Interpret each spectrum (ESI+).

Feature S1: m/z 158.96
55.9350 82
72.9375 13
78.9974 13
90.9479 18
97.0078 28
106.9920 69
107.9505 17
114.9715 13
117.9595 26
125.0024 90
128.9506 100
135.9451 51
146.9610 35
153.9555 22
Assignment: Reads as inorganic or metal-containing ion. Eluted at 174 s.

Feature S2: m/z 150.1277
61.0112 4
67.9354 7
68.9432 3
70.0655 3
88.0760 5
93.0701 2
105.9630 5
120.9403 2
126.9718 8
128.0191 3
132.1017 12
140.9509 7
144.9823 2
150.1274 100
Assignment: Fragments with one fitting formula: 93.0701 C7H9+, 70.0655 C4H8N+. No confident formula. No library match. Eluted at 174 s.

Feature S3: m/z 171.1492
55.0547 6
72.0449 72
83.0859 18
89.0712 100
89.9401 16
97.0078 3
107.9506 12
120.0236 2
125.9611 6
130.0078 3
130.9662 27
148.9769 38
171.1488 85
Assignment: Fragments with one fitting formula: 89.0712 C3H9N2O+, 83.0859 C6H11+, 72.0449 C3H6NO+, 55.0547 C4H7+. No confident formula. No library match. Eluted at 175 s.

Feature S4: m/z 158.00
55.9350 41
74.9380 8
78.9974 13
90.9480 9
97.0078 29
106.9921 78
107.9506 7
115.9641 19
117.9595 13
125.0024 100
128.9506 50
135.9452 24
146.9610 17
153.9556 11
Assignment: Reads as inorganic or metal-containing ion. Eluted at 175 s.

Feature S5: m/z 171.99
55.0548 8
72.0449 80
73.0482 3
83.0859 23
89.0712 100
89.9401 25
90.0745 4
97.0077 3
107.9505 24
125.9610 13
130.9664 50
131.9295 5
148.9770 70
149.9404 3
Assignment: Reads as inorganic or metal-containing ion. Eluted at 175 s.

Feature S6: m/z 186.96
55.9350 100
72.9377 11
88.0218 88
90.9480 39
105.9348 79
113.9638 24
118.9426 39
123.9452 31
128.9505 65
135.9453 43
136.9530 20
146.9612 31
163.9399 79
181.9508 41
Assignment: Reads as inorganic or metal-containing ion. Eluted at 176 s.

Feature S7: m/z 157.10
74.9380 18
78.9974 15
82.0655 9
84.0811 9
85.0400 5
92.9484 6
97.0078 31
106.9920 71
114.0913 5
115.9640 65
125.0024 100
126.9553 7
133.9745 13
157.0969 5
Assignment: No confident formula. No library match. Eluted at 176 s.

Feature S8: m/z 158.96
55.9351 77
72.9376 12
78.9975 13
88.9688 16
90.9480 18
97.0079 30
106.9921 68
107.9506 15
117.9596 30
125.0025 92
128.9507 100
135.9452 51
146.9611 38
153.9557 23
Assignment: Reads as inorganic or metal-containing ion. Eluted at 177 s.

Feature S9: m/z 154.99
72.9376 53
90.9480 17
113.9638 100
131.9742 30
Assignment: Reads as inorganic or metal-containing ion. Eluted at 178 s.

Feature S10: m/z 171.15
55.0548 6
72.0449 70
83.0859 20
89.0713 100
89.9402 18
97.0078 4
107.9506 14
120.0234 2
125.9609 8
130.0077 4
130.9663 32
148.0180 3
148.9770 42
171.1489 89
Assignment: Fragments with one fitting formula: 89.0713 C3H9N2O+, 83.0859 C6H11+, 72.0449 C3H6NO+, 55.0548 C4H7+. No confident formula. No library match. Eluted at 178 s.

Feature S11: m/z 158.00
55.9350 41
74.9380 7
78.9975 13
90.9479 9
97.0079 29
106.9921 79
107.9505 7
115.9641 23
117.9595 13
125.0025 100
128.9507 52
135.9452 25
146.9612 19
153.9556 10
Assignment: Reads as inorganic or metal-containing ion. Eluted at 179 s.

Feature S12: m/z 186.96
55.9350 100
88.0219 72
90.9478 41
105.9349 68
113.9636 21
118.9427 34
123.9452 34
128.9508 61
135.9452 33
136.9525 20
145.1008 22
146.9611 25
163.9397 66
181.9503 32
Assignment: Reads as inorganic or metal-containing ion. Eluted at 180 s.

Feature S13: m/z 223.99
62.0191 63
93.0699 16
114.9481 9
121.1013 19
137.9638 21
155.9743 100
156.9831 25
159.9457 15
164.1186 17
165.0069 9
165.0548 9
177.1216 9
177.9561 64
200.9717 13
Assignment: Reads as inorganic or metal-containing ion. Eluted at 180 s.

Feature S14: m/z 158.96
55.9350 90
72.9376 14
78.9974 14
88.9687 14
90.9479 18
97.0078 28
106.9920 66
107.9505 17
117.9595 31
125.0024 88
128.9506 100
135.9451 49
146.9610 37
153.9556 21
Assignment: Reads as inorganic or metal-containing ion. Eluted at 181 s.

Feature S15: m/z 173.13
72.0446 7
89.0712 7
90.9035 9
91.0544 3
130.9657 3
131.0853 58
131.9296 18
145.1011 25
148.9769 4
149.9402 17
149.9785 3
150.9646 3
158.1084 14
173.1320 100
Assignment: Fragments with one fitting formula: 89.0712 C3H9N2O+, 72.0446 C3H6NO+. No confident formula. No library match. Eluted at 181 s.

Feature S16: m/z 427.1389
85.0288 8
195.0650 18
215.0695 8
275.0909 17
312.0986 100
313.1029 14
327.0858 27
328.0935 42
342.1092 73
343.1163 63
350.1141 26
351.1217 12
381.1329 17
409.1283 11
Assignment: Fragments with one fitting formula: 85.0288 C4H5O2+. No confident formula. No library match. Eluted at 182 s.

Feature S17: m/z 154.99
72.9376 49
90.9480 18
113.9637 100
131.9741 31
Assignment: Reads as inorganic or metal-containing ion. Eluted at 182 s.

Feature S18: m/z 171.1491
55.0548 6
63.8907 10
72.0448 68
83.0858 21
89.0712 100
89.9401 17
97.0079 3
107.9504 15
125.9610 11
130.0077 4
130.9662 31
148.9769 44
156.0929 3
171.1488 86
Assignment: Fragments with one fitting formula: 89.0712 C3H9N2O+, 83.0858 C6H11+, 72.0448 C3H6NO+, 55.0548 C4H7+. No confident formula. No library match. Eluted at 182 s.

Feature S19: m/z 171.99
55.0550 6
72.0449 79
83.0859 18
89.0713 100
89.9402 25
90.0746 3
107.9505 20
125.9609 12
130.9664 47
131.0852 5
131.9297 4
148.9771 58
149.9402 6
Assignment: Reads as inorganic or metal-containing ion. Eluted at 184 s.

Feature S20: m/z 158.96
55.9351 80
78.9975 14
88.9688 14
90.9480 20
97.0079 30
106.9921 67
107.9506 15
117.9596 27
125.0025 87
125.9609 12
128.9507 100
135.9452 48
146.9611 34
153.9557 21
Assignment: Reads as inorganic or metal-containing ion. Eluted at 184 s.

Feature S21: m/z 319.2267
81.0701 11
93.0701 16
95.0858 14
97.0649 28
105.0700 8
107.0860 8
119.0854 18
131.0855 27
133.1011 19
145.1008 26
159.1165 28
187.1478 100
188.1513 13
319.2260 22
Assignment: Fragments with one fitting formula: 159.1165 C12H15+, 145.1008 C11H13+, 131.0855 C10H11+, 119.0854 C9H11+, 97.0649 C6H9O+. No confident formula. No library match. Eluted at 184 s.

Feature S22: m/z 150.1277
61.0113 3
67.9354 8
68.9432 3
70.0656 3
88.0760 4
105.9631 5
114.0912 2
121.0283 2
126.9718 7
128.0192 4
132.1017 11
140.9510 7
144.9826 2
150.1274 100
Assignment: Fragments with one fitting formula: 70.0656 C4H8N+. No confident formula. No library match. Eluted at 185 s.

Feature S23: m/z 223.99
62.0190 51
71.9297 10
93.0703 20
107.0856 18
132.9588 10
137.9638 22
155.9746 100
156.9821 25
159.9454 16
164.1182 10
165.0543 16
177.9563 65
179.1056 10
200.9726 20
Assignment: Reads as inorganic or metal-containing ion. Eluted at 185 s.

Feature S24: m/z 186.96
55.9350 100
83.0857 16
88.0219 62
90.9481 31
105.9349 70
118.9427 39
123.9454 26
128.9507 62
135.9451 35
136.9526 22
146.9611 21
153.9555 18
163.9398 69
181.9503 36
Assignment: Reads as inorganic or metal-containing ion. Eluted at 185 s.

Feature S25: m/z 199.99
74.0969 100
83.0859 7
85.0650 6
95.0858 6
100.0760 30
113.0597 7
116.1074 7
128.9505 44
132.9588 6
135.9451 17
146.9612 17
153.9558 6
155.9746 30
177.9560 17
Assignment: Likely iron adduct ion: FeC4H13O3Cl+. Eluted at 185 s.

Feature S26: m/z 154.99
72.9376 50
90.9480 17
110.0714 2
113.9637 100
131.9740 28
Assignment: Reads as inorganic or metal-containing ion. Eluted at 186 s.

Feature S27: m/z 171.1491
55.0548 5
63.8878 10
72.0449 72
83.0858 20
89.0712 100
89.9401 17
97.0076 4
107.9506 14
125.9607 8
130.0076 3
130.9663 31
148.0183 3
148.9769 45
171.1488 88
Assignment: Fragments with one fitting formula: 89.0712 C3H9N2O+, 83.0858 C6H11+, 72.0449 C3H6NO+, 55.0548 C4H7+. No confident formula. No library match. Eluted at 186 s.

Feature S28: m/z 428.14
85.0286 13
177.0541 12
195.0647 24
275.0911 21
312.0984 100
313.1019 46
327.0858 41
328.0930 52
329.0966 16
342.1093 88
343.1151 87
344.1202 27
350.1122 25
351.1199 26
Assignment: Fragments with one fitting formula: 85.0286 C4H5O2+. No confident formula. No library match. Eluted at 186 s.

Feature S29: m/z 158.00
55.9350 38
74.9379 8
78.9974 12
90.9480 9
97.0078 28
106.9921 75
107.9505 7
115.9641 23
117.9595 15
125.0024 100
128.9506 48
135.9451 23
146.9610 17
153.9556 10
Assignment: Reads as inorganic or metal-containing ion. Eluted at 186 s.

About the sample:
Organism: Euphorbiaceae
Mass spectrometer: Q-Exactive Plus
Preparation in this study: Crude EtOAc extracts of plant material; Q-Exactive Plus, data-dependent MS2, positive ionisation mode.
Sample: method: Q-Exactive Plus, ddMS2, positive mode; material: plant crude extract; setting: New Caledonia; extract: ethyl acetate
Data set: New Caledonian Euphorbiaceae part1
